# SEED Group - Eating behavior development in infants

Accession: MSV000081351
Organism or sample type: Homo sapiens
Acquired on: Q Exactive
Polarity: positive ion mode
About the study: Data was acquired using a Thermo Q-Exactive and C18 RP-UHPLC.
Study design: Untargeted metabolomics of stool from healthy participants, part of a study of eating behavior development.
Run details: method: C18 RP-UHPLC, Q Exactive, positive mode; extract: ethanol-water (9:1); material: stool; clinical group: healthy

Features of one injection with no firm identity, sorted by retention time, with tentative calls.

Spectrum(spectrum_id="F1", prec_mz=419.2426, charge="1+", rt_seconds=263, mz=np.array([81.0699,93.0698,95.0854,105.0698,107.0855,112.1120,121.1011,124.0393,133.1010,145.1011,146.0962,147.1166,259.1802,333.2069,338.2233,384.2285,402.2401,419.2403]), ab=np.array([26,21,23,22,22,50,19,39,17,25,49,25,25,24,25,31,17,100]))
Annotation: Small ions: 147.1166 C11H15+, 146.0962 C10H12N+, 145.1011 C11H13+, 124.0393 C6H6NO2+, 121.1011 C9H13+, 112.1120 C7H14N+, 107.0855 C8H11+, 105.0698 C8H9+, 95.0854 C7H11+, 93.0698 C7H9+, 81.0699 C6H9+. Ranked ion formulas (unconfirmed): C25H31N4O2+, score 0.22.

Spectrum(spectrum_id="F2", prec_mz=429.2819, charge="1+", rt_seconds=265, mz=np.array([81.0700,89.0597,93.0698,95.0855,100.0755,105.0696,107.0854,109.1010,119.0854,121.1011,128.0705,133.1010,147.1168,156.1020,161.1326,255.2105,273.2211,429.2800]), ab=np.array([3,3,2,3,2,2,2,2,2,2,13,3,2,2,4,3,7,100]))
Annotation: Small ions: 161.1326 C12H17+, 156.1020 C8H14NO2+, 147.1168 C11H15+, 121.1011 C9H13+, 119.0854 C9H11+, 109.1010 C8H13+, 107.0854 C8H11+, 105.0696 C8H9+, 95.0855 C7H11+, 93.0698 C7H9+, 89.0597 C4H9O2+, 81.0700 C6H9+. Possible markers: 89.0597 (polyethylene glycol unit).

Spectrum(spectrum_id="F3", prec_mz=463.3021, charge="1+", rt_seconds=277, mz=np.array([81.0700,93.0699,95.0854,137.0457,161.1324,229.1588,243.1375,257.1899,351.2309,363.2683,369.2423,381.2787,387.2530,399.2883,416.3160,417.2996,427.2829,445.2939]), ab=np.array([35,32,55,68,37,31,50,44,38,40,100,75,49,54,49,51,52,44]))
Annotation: Tentative composition C27H43O6+. This scan alone may not settle the call. (p = 0.77).
Peak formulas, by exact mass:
- m/z 445.2939 C27H41O5+ (H2O lost)
- m/z 427.2829 C27H39O4+ (2 H2O lost)
- m/z 417.2996 C26H41O4+ (CH2O2 lost)
- m/z 399.2883 C26H39O3+ (CH2O2 + H2O lost)
- m/z 387.2530 C24H35O4+ (C3H8O2 lost)
- m/z 381.2787 C26H37O2+ (CH6O4 lost)
- m/z 369.2423 C24H33O3+ (C3H10O3 lost)
- m/z 363.2683 C26H35O+
- m/z 351.2309 C24H31O2+
- m/z 257.1899 C18H25O+
- m/z 243.1375 C16H19O2+
- m/z 229.1588 C16H21O+
- m/z 161.1324 C12H17+
- m/z 95.0854 C7H11+
- m/z 93.0699 C7H9+
- m/z 81.0700 C6H9+

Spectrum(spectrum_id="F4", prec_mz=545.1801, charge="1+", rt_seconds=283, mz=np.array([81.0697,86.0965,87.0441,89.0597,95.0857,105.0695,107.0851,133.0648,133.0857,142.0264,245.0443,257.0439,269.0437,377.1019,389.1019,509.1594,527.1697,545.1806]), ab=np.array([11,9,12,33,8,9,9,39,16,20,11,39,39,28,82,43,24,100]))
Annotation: Neutral losses: H2O to 527.1697, 2 H2O to 509.1594. Small ions: 107.0851 C8H11+, 105.0695 C8H9+, 95.0857 C7H11+, 89.0597 C4H9O2+, 87.0441 C4H7O2+, 86.0965 C5H12N+, 81.0697 C6H9+. Possible markers: 89.0597 (polyethylene glycol unit).

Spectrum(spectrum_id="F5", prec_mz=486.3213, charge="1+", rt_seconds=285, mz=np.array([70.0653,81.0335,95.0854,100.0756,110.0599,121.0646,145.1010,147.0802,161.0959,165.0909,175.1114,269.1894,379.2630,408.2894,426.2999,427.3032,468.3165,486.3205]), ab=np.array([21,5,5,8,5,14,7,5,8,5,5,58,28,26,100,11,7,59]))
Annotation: The ion is C29H44NO5+. This scan alone may not settle the call. (p = 0.93).
Peak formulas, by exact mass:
- m/z 486.3205 C29H44NO5+ (precursor)
- m/z 426.2999 C27H40NO3+ (C2H4O2 lost)
- m/z 408.2894 C27H38NO2+ (C2H6O3 lost)
- m/z 379.2630 C26H35O2+
- m/z 269.1894 C19H25O+
- m/z 175.1114 C12H15O+
- m/z 165.0909 C10H13O2+
- m/z 161.0959 C11H13O+
- m/z 147.0802 C10H11O+
- m/z 145.1010 C11H13+
- m/z 121.0646 C8H9O+
- m/z 110.0599 C6H8NO+
- m/z 100.0756 C5H10NO+
- m/z 95.0854 C7H11+
- m/z 81.0335 C5H5O+
- m/z 70.0653 C4H8N+
Candidates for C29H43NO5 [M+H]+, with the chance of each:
- CC12CCC3C(CCC4(O)CC(O)CCC34C=NC3CCCCC3)C1(O)CCC2C1=CC(=O)OC1: 0.10
- Delaminomycin C, CCC(O)C(C)C=CC=CC(O)CC1C=CC2CC(C)CC(C)C2C1(C)C(O)=C1C(=O)CNC1=O: 0.06
- something else: 0.84

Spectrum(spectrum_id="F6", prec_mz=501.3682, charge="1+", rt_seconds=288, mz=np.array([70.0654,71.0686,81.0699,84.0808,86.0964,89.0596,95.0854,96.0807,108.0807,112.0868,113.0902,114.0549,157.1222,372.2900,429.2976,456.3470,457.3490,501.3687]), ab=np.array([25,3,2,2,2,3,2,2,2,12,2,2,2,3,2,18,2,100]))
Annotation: Neutral losses: CH3NO to 456.3470. Small ions: 157.1222 C9H17O2+, 114.0549 C5H8NO2+, 108.0807 C7H10N+, 96.0807 C6H10N+, 95.0854 C7H11+, 89.0596 C4H9O2+, 86.0964 C5H12N+, 84.0808 C5H10N+, 81.0699 C6H9+, 70.0654 C4H8N+. Possible markers: 70.0654 (proline immonium).

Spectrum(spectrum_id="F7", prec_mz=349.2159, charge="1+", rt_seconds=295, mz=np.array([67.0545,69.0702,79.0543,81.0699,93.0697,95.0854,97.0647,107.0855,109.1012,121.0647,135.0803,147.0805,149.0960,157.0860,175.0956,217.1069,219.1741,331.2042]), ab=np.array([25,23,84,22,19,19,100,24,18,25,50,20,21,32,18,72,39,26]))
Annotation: Neutral losses: H2O to 331.2042. Small ions: 157.0860 C8H13O3+, 109.1012 C8H13+, 107.0855 C8H11+, 95.0854 C7H11+, 93.0697 C7H9+, 81.0699 C6H9+, 79.0543 C6H7+, 69.0702 C5H9+, 67.0545 C5H7+.

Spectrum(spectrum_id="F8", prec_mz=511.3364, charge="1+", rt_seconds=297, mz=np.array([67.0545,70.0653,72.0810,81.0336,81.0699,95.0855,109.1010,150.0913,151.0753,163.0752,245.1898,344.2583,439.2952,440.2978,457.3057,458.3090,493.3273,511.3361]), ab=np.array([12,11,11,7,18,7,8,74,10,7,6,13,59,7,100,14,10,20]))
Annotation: Tentative composition C27H47N2O7+. (p = 0.60).
Peak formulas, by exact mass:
- m/z 511.3361 C27H47N2O7+ (precursor)
- m/z 493.3273 C27H45N2O6+ (H2O lost)
- m/z 457.3057 C27H41N2O4+ (3 H2O lost)
- m/z 439.2952 C27H39N2O3+ (H8O4 lost)
- m/z 344.2583 C22H34NO2+
- m/z 245.1898 C17H25O+
- m/z 163.0752 C10H11O2+
- m/z 151.0753 C9H11O2+
- m/z 150.0913 C9H12NO+
- m/z 109.1010 C8H13+
- m/z 95.0855 C7H11+
- m/z 81.0699 C6H9+
- m/z 81.0336 C5H5O+
- m/z 72.0810 C4H10N+
- m/z 70.0653 C4H8N+
- m/z 67.0545 C5H7+

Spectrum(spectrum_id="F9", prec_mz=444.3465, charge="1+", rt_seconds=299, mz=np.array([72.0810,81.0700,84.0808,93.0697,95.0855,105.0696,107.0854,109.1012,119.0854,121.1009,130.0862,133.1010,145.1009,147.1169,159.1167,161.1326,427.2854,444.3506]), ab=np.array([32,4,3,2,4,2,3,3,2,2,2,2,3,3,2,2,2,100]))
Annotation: Ranked ion formulas (unconfirmed): C28H46NO3+, score 0.88. If right, neutral C28H45NO3, [M+H]+. Under C28H46NO3+: peaks explained: 161.1326 C12H17+, 159.1167 C12H15+, 147.1169 C11H15+, 145.1009 C11H13+, 130.0862 C6H12NO2+, 121.1009 C9H13+, 119.0854 C9H11+, 109.1012 C8H13+, 107.0854 C8H11+, 105.0696 C8H9+, 95.0855 C7H11+, 93.0697 C7H9+, 84.0808 C5H10N+, 81.0700 C6H9+, 72.0810 C4H10N+.

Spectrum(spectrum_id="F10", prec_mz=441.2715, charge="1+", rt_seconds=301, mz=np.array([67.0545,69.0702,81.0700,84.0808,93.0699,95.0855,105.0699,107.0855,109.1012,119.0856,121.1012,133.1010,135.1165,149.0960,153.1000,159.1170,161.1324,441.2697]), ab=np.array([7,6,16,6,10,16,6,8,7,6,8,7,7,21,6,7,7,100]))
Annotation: Small ions: 161.1324 C12H17+, 159.1170 C12H15+, 149.0960 C10H13O+, 135.1165 C10H15+, 121.1012 C9H13+, 119.0856 C9H11+, 109.1012 C8H13+, 107.0855 C8H11+, 105.0699 C8H9+, 95.0855 C7H11+, 93.0699 C7H9+, 84.0808 C5H10N+, 81.0700 C6H9+, 69.0702 C5H9+, 67.0545 C5H7+. Possible markers: 84.0808 (lysine or pipecolate immonium).

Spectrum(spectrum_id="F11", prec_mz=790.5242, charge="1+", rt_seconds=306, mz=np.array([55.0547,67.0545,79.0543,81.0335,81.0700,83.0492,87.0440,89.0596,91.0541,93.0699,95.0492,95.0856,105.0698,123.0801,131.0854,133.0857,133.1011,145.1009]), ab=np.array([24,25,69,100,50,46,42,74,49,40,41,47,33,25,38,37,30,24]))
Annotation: Tentative composition C48H72NO8+. This ion alone may not settle the call. (p = 0.77).
Peak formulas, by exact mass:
- m/z 145.1009 C11H13+
- m/z 131.0854 C10H11+
- m/z 123.0801 C8H11O+
- m/z 105.0698 C8H9+
- m/z 95.0856 C7H11+
- m/z 95.0492 C6H7O+
- m/z 93.0699 C7H9+
- m/z 91.0541 C7H7+
- m/z 87.0440 C4H7O2+
- m/z 83.0492 C5H7O+
- m/z 81.0700 C6H9+
- m/z 81.0335 C5H5O+
- m/z 79.0543 C6H7+
- m/z 67.0545 C5H7+
- m/z 55.0547 C4H7+

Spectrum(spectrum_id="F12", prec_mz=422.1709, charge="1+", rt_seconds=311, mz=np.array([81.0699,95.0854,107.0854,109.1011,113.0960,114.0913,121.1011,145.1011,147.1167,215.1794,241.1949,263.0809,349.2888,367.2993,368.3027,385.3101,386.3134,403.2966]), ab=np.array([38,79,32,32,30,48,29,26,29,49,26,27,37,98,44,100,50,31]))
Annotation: C23H24N3O5+; most likely C23H23N3O5 as [M+H]+. No structure assigned. This scan alone may not settle the call. (p = 0.72).
Peak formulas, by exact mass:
- m/z 263.0809 C16H11N2O2+
- m/z 147.1167 C11H15+
- m/z 145.1011 C11H13+
- m/z 121.1011 C9H13+
- m/z 114.0913 C6H12NO+
- m/z 113.0960 C7H13O+
- m/z 109.1011 C8H13+
- m/z 107.0854 C8H11+
- m/z 95.0854 C7H11+
- m/z 81.0699 C6H9+

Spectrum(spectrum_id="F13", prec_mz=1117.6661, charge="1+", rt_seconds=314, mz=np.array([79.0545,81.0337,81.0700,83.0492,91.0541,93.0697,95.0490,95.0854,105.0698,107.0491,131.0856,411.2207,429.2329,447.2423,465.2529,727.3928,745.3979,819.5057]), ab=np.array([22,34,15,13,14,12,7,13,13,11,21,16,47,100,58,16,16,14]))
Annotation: Small ions: 131.0856 C10H11+, 105.0698 C8H9+, 95.0854 C7H11+, 93.0697 C7H9+, 91.0541 C7H7+, 83.0492 C5H7O+, 81.0700 C6H9+, 81.0337 C5H5O+, 79.0545 C6H7+.

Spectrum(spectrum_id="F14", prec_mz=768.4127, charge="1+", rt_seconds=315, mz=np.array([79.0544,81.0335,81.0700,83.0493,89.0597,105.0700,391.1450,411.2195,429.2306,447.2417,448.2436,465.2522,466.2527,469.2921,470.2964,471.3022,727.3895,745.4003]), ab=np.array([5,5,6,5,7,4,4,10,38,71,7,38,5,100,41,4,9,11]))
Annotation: Small ions: 89.0597 C4H9O2+, 83.0493 C5H7O+, 81.0700 C6H9+, 81.0335 C5H5O+.

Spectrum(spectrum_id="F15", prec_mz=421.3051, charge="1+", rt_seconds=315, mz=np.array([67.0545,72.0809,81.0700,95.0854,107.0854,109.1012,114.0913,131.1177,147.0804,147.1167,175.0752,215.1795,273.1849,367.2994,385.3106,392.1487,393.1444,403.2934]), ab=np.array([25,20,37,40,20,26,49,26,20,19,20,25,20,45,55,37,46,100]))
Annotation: C24H41N2O4+; most likely C24H40N2O4 as [M+H]+. No structure assigned. This scan alone may not settle the call. (p = 0.77).
Peak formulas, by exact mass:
- m/z 403.2934 C24H39N2O3+ (H2O lost)
- m/z 273.1849 C18H25O2+
- m/z 215.1795 C16H23+
- m/z 175.0752 C11H11O2+
- m/z 147.1167 C11H15+
- m/z 147.0804 C10H11O+
- m/z 131.1177 C6H15N2O+
- m/z 114.0913 C6H12NO+
- m/z 109.1012 C8H13+
- m/z 107.0854 C8H11+
- m/z 95.0854 C7H11+
- m/z 81.0700 C6H9+
- m/z 72.0809 C4H10N+
- m/z 67.0545 C5H7+
